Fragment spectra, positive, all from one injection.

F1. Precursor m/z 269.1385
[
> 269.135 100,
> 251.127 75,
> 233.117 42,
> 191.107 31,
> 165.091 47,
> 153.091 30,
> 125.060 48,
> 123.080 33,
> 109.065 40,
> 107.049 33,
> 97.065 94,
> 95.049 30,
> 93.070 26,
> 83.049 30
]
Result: Mass differences fit 2 H2O to 233.117, C6H10O4 to 123.080. Low-mass fragments fit 165.091 C10H13O2+, 153.091 C9H13O2+, 125.060 C7H9O2+, 123.080 C8H11O+, 109.065 C7H9O+, 107.049 C7H7O+, 97.065 C6H9O+, 95.049 C6H7O+, 93.070 C7H9+, 83.049 C5H7O+. tR 218 s.

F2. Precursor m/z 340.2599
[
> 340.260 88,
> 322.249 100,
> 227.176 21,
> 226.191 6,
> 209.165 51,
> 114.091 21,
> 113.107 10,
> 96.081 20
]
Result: [M+H]+ of C18H33N3O3, probably O=C1CCCCCNC(=O)CCCCCNC(=O)CCCCCN1. Class: Lactams. Confidence 0.75. tR 225 s.
Chance of each structure for C18H33N3O3 [M+H]+: O=C1CCCCCNC(=O)CCCCCNC(=O)CCCCCN1 0.75; other 0.25
Fragment ions: 340.260 = C18H34N3O3+ precursor; 322.249 = C18H32N3O2+ (H2O lost); 227.176 = C12H23N2O2+ (C6H11NO lost); 226.191 = C12H24N3O+ (C6H10O2 lost); 209.165 = C12H21N2O+ (C6H13NO2 lost); 114.091 = C6H12NO+; 113.107 = C6H13N2+; 96.081 = C6H10N+

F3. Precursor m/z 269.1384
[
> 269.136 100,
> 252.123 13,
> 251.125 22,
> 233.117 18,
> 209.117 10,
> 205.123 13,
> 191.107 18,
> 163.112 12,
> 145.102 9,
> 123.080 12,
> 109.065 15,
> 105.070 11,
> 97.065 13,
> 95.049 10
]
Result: Mass differences fit 2 H2O to 233.117, C2H4O2 to 209.117, CH2O2 + H2O to 205.123, C6H10O4 to 123.080. Low-mass fragments fit 163.112 C11H15O+, 123.080 C8H11O+, 109.065 C7H9O+, 105.070 C8H9+, 97.065 C6H9O+, 95.049 C6H7O+. tR 229 s.

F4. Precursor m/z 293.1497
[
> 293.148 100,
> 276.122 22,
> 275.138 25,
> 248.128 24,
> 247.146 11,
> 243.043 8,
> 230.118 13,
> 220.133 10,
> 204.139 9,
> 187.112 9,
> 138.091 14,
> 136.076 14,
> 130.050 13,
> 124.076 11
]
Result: Likely formula C15H20N2O4 ([M+H]+, ion C15H21N2O4+). Confidence 0.72. tR 229 s.
Chance of each structure for C15H20N2O4 [M+H]+: Bripiodionen, CC(C)C1OC(=C2C(=O)C(CC(N)=O)N=C2O)C=CC1C 0.17; Epiderstatin, CC1CC(C)C(O)=NC1=CC(=O)CC1CC(=O)N=C(O)C1 0.09; other 0.74
Fragment ions: 293.148 = C15H21N2O4+ precursor; 248.128 = C14H18NO3+ (CH3NO lost); 230.118 = C14H16NO2+ (CH5NO2 lost); 220.133 = C13H18NO2+ (C2H3NO2 lost); 204.139 = C13H18NO+ (C2H3NO3 lost); 187.112 = C13H15O+ (C2H6N2O3 lost); 138.091 = C8H12NO+ (C7H9NO3 lost); 136.076 = C8H10NO+ (C7H11NO3 lost); 130.050 = C5H8NO3+ (C10H13NO lost); 124.076 = C7H10NO+ (C8H11NO3 lost)

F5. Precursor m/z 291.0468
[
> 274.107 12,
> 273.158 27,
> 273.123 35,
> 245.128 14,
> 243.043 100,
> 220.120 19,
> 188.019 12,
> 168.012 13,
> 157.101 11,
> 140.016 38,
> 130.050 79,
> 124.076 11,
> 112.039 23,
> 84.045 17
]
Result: Ion formula probably C10H15N2O4S2+. Confidence 0.88. tR 231 s.
Fragment ions: 243.043 = C9H11N2O4S+ (CH4S lost); 188.019 = C7H10NOS2+ (C3H5NO3 lost); 168.012 = C7H6NO2S+ (C3H9NO2S lost); 140.016 = C6H6NOS+ (C4H9NO3S lost); 130.050 = C5H8NO3+ (C5H7NOS2 lost); 124.076 = C7H10NO+ (C3H5NO3S2 lost); 112.039 = C5H6NO2+ (C5H9NO2S2 lost); 84.045 = C4H6NO+

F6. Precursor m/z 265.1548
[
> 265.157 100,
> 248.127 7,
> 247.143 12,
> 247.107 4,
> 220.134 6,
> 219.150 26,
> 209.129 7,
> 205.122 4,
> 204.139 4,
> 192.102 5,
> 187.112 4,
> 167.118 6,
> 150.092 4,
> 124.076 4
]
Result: Mass differences fit CH3NO to 220.134, CH2O2 to 219.150. Low-mass fragments fit 167.118 C9H15N2O+, 150.092 C9H12NO+, 124.076 C7H10NO+. tR 232 s.

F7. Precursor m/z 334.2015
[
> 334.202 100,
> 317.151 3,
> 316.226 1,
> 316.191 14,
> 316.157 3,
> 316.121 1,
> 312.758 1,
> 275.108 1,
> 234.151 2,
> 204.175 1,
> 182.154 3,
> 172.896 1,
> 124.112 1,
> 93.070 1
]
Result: Likely formula C19H27NO4 ([M+H]+, ion C19H28NO4+). This scan alone may not settle the call. Confidence 0.83. tR 235 s.
Chance of each structure for C19H27NO4 [M+H]+: Drotebanol, COc1ccc2c(c1OC)C13CCN(C)C(C2)C1(O)CCC(O)C3 0.41; CON=C1CC2CC3(CC2C1)OOC1(O3)C2CC3CC(C2)CC1C3 0.04; COc1cc2c(cc1OC)C1CCC(CC(C)(C)O)CN1CC2=O 0.03; other 0.52
Fragment ions: 334.202 = C19H28NO4+ precursor; 316.191 = C19H26NO3+ (H2O lost); 204.175 = C14H22N+ (C5H6O4 lost); 182.154 = C11H20NO+ (C8H8O3 lost); 124.112 = C8H14N+; 93.070 = C7H9+

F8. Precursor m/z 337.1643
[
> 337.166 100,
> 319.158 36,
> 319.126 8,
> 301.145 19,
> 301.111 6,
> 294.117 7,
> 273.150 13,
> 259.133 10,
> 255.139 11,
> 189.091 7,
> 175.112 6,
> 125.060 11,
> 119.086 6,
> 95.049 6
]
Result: Ion formula probably C18H25O6+. Confidence 0.80. tR 245 s.
Fragment ions: 337.166 = C18H25O6+ precursor; 259.133 = C16H19O3+ (C2H6O3 lost); 255.139 = C17H19O2+ (CH6O4 lost); 189.091 = C12H13O2+ (C6H12O4 lost); 175.112 = C12H15O+ (C6H10O5 lost); 125.060 = C7H9O2+; 119.086 = C9H11+; 95.049 = C6H7O+

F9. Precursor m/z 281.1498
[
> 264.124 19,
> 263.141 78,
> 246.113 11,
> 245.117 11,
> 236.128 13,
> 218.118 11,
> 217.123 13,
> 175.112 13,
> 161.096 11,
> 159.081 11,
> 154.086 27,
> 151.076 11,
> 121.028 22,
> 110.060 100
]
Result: Mass differences fit NH3 to 264.124, H2O + NH3 to 246.113, CH3NO to 236.128. Low-mass fragments fit 154.086 C8H12NO2+, 151.076 C9H11O2+, 110.060 C6H8NO+. tR 248 s.

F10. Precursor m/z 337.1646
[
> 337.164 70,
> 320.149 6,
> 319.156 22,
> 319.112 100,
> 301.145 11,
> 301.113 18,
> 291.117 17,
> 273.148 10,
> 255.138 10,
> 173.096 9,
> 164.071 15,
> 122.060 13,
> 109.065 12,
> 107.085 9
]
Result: Likely formula C18H24O6 ([M+H]+, ion C18H25O6+). tR 251 s.

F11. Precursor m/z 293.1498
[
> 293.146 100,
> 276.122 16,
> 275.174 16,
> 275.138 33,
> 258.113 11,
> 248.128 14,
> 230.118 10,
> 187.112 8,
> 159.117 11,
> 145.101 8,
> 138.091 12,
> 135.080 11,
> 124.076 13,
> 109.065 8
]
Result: Mass differences fit NH3 to 276.122, H2O + NH3 to 258.113, CH3NO to 248.128. Low-mass fragments fit 159.117 C12H15+, 145.101 C11H13+, 138.091 C8H12NO+, 135.080 C9H11O+, 124.076 C7H10NO+, 109.065 C7H9O+. tR 253 s.

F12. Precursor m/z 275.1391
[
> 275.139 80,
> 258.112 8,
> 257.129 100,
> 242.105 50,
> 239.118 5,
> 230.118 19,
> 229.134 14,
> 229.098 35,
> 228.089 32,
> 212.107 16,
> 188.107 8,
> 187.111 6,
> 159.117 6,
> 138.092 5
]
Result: Likely formula C15H18N2O3 ([M+H]+, ion C15H19N2O3+). Confidence 0.74. tR 255 s.
Fragment ions: 275.139 = C15H19N2O3+ precursor; 258.112 = C15H16NO3+ (NH3 lost); 257.129 = C15H17N2O2+ (H2O lost); 242.105 = C14H14N2O2+•; 239.118 = C15H15N2O+ (2 H2O lost); 230.118 = C14H16NO2+ (CH3NO lost); 229.134 = C14H17N2O+ (CH2O2 lost); 229.098 = C13H13N2O2+ (C2H6O lost); 228.089 = C13H12N2O2+•; 212.107 = C14H14NO+ (CH5NO2 lost); 188.107 = C12H14NO+ (C3H5NO2 lost); 187.111 = C13H15O+ (C2H4N2O2 lost); 159.117 = C12H15+ (C3H4N2O3 lost); 138.092 = C8H12NO+ (C7H7NO2 lost)

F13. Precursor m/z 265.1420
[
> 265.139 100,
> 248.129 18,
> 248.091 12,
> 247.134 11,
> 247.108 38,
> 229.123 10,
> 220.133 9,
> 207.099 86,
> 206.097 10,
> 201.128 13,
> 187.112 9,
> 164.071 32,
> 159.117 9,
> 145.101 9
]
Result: Low-mass fragments fit 159.117 C12H15+, 145.101 C11H13+. tR 258 s.

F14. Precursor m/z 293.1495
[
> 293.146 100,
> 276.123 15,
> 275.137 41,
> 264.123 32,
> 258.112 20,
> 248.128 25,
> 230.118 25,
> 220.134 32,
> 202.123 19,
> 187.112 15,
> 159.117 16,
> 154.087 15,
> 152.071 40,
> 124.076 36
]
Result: Mass differences fit NH3 to 276.123, H2O + NH3 to 258.112, CH3NO to 248.128. Low-mass fragments fit 159.117 C12H15+, 154.087 C8H12NO2+, 152.071 C8H10NO2+, 124.076 C7H10NO+. tR 259 s.

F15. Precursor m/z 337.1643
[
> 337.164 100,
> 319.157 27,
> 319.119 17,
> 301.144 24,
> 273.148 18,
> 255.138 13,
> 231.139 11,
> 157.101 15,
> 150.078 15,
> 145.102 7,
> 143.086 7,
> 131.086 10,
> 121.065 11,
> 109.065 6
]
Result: Ion formula probably C18H25O6+. Confidence 0.59. tR 260 s.
Fragment ions: 337.164 = C18H25O6+ precursor; 301.144 = C18H21O4+ (2 H2O lost); 273.148 = C17H21O3+ (CH2O2 + H2O lost); 255.138 = C17H19O2+ (CH6O4 lost); 157.101 = C12H13+ (C6H12O6 lost); 145.102 = C11H13+ (C7H12O6 lost); 143.086 = C11H11+ (C7H14O6 lost); 131.086 = C10H11+; 121.065 = C8H9O+; 109.065 = C7H9O+

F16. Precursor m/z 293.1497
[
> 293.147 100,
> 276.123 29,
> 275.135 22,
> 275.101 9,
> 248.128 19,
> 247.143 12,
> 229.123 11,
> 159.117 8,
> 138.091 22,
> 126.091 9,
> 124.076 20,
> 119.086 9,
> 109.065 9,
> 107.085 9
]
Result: Mass differences fit NH3 to 276.123, CH3NO to 248.128, CH2O2 to 247.143. Low-mass fragments fit 159.117 C12H15+, 138.091 C8H12NO+, 126.091 C7H12NO+, 124.076 C7H10NO+, 119.086 C9H11+, 109.065 C7H9O+, 107.085 C8H11+. tR 265 s.

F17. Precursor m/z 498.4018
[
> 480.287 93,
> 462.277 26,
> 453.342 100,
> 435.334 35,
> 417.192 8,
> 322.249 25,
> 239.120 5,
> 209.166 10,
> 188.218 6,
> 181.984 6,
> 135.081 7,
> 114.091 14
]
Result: Low-mass fragments fit 135.081 C9H11O+, 114.091 C6H12NO+. tR 266 s.

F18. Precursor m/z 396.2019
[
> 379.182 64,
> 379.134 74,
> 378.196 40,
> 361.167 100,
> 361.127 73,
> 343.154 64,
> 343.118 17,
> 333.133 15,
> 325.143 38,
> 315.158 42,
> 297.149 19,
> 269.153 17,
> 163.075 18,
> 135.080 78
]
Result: Low-mass fragments fit 135.080 C9H11O+. tR 272 s.

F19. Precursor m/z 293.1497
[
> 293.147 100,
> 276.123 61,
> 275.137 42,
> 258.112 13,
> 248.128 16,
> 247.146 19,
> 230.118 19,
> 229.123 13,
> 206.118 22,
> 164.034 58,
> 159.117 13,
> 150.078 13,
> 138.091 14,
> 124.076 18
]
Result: Mass differences fit NH3 to 276.123, H2O + NH3 to 258.112, CH3NO to 248.128. Low-mass fragments fit 159.117 C12H15+, 150.078 C6H8N5+, 138.091 C8H12NO+, 124.076 C7H10NO+. tR 272 s.

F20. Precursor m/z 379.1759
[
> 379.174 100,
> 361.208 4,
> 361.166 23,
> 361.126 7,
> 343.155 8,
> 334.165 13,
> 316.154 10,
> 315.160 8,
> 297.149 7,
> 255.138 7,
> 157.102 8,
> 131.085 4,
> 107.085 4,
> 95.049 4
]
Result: Likely formula C20H26O7 ([M+H]+, ion C20H27O7+). Confidence 0.93. tR 273 s.
Fragment ions: 379.174 = C20H27O7+ precursor; 343.155 = C20H23O5+ (2 H2O lost); 315.160 = C19H23O4+ (CH2O2 + H2O lost); 297.149 = C19H21O3+ (CH6O4 lost); 255.138 = C17H19O2+ (C3H8O5 lost); 157.102 = C12H13+; 131.085 = C10H11+; 107.085 = C8H11+; 95.049 = C6H7O+

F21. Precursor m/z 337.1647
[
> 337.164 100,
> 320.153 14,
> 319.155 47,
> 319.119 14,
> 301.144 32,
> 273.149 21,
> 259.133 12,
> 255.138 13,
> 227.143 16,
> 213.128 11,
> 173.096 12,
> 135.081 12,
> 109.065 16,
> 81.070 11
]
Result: Likely formula C18H24O6 ([M+H]+, ion C18H25O6+). Confidence 0.90. tR 275 s.
Fragment ions: 337.164 = C18H25O6+ precursor; 301.144 = C18H21O4+ (2 H2O lost); 273.149 = C17H21O3+ (CH2O2 + H2O lost); 259.133 = C16H19O3+ (C2H6O3 lost); 255.138 = C17H19O2+ (CH6O4 lost); 227.143 = C16H19O+ (C2H6O5 lost); 213.128 = C15H17O+ (C3H8O5 lost); 173.096 = C12H13O+ (C6H12O5 lost); 135.081 = C9H11O+; 109.065 = C7H9O+; 81.070 = C6H9+

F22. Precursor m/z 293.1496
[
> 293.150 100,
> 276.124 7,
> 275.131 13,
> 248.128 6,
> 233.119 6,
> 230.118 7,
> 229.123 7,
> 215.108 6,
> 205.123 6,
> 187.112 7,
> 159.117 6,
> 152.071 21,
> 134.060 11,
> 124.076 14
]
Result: Likely formula C15H20N2O4 ([M+H]+, ion C15H21N2O4+). Confidence 0.84. tR 278 s.
Chance of each structure for C15H20N2O4 [M+H]+: Bripiodionen, CC(C)C1OC(=C2C(=O)C(CC(N)=O)N=C2O)C=CC1C 0.16; other 0.84
Fragment ions: 293.150 = C15H21N2O4+ precursor; 276.124 = C15H18NO4+ (NH3 lost); 248.128 = C14H18NO3+ (CH3NO lost); 230.118 = C14H16NO2+ (CH5NO2 lost); 205.123 = C13H17O2+ (C2H4N2O2 lost); 187.112 = C13H15O+ (C2H6N2O3 lost); 159.117 = C12H15+ (C3H6N2O4 lost); 152.071 = C8H10NO2+ (C7H11NO2 lost); 134.060 = C8H8NO+ (C7H13NO3 lost); 124.076 = C7H10NO+ (C8H11NO3 lost)

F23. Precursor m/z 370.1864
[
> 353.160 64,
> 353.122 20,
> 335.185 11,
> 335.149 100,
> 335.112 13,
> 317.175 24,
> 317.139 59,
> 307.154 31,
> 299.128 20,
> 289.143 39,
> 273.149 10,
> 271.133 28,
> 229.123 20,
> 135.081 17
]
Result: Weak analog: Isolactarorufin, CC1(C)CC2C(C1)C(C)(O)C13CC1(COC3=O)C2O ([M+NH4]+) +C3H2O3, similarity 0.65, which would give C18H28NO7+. Candidate ion formulas, none certain: C18H28NO7+, score 0.88. If right, neutral C18H24O7, [M+NH4]+. Assuming C18H28NO7+: main product ions: 353.160 C18H25O7+, 335.149 C18H23O6+, 317.139 C18H21O5+, 307.154 C17H23O5+, 299.128 C18H19O4+, 289.143 C17H21O4+, 273.149 C17H21O3+, 271.133 C17H19O3+, 229.123 C15H17O2+, 135.081 C9H11O+. Mass differences fit NH3 to 353.160, H2O + NH3 to 335.149. tR 279 s.

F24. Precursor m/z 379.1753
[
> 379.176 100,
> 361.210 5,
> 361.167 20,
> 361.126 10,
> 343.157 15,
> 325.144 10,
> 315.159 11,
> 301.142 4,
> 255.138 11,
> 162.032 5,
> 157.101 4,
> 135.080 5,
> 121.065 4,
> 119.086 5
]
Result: The ion is C20H27O7+. Confidence 0.96. tR 280 s.
Chance of each structure for C20H26O7 [M+H]+: Abybetaomicin O, CC1CC(C)C(O)=C2C(=O)OC34CC(CO)C5(C)OC23C(CC4C5O)C1=O 0.09; Homoabyssomicin A, CC1CC23OC(=O)C4C5(O)OC(C)(CC5C)C(=O)C5CC2C(O)C1(C)OC543 0.06; Abyssomicin M, CC1CC(C)C(O)=C2C(=O)OC34CC(C)(O)C5(C)OC23C(CC4C5O)C1=O 0.04; other 0.81
Fragment ions: 379.176 = C20H27O7+ precursor; 325.144 = C20H21O4+ (3 H2O lost); 315.159 = C19H23O4+ (CH2O2 + H2O lost); 255.138 = C17H19O2+ (C3H8O5 lost); 162.032 = C9H6O3+•; 157.101 = C12H13+; 135.080 = C9H11O+; 121.065 = C8H9O+; 119.086 = C9H11+

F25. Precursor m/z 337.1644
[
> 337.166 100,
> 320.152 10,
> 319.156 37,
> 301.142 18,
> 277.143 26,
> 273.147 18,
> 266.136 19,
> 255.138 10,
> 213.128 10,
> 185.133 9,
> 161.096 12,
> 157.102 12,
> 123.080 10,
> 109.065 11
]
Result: Likely formula C18H24O6 ([M+H]+, ion C18H25O6+). This scan alone may not settle the call. Confidence 0.88. tR 282 s.
Fragment ions: 337.166 = C18H25O6+ precursor; 277.143 = C16H21O4+ (C2H4O2 lost); 255.138 = C17H19O2+ (CH6O4 lost); 213.128 = C15H17O+ (C3H8O5 lost); 185.133 = C14H17+ (C4H8O6 lost); 161.096 = C11H13O+ (C7H12O5 lost); 157.102 = C12H13+ (C6H12O6 lost); 123.080 = C8H11O+; 109.065 = C7H9O+

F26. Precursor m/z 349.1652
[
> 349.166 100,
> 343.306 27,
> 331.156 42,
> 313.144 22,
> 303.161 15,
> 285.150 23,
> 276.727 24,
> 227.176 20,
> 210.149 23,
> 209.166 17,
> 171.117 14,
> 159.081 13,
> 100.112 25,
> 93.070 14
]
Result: Ion formula probably C19H25O6+. This scan alone may not settle the call. tR 283 s.

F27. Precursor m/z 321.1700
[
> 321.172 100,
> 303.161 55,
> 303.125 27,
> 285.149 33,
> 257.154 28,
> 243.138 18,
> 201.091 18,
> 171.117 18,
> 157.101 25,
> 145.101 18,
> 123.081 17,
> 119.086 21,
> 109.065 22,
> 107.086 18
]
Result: Mass differences fit 2 H2O to 285.149, CH2O2 + H2O to 257.154. Low-mass fragments fit 171.117 C13H15+, 157.101 C12H13+, 145.101 C11H13+, 123.081 C8H11O+, 119.086 C9H11+, 109.065 C7H9O+, 107.086 C8H11+. tR 291 s.

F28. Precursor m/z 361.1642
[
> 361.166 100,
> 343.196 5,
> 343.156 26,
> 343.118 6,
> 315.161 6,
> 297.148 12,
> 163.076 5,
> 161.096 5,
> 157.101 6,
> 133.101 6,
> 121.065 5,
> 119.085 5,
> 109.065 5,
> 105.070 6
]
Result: Ion formula probably C20H25O6+. Confidence 0.80. tR 292 s.
Fragment ions: 361.166 = C20H25O6+ precursor; 297.148 = C19H21O3+ (CH2O2 + H2O lost); 163.076 = C10H11O2+ (C10H14O4 lost); 161.096 = C11H13O+; 157.101 = C12H13+; 133.101 = C10H13+; 121.065 = C8H9O+; 119.085 = C9H11+; 109.065 = C7H9O+; 105.070 = C8H9+

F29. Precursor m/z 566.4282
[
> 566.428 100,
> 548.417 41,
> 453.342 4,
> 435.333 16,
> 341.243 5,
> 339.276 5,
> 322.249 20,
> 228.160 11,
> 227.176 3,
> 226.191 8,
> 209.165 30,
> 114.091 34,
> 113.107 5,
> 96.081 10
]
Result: [M+H]+ of C30H55N5O5; best candidate, uncertain: O=C1CCCCCNC(=O)CCCCCNC(=O)CCCCCNC(=O)CCCCCNC(=O)CCCCCN1. Confidence 0.58. tR 292 s.
Chance of each structure for C30H55N5O5 [M+H]+: O=C1CCCCCNC(=O)CCCCCNC(=O)CCCCCNC(=O)CCCCCNC(=O)CCCCCN1 0.58; other 0.42
Fragment ions: 566.428 = C30H56N5O5+ precursor; 548.417 = C30H54N5O4+ (H2O lost); 453.342 = C24H45N4O4+ (C6H11NO lost); 435.333 = C24H43N4O3+ (C6H13NO2 lost); 341.243 = C18H33N2O4+; 339.276 = C18H35N4O2+; 322.249 = C18H32N3O2+; 228.160 = C12H22NO3+; 227.176 = C12H23N2O2+; 226.191 = C12H24N3O+; 209.165 = C12H21N2O+; 114.091 = C6H12NO+; 113.107 = C6H13N2+; 96.081 = C6H10N+

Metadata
Source given for the study: environmental samples
Mass spectrometer: Q Exactive
Method: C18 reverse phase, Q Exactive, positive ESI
Extract: solid phase extraction (PPL), methanol
Material: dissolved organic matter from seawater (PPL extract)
Dataset: Lab ETNP 2017 and 2018
Repository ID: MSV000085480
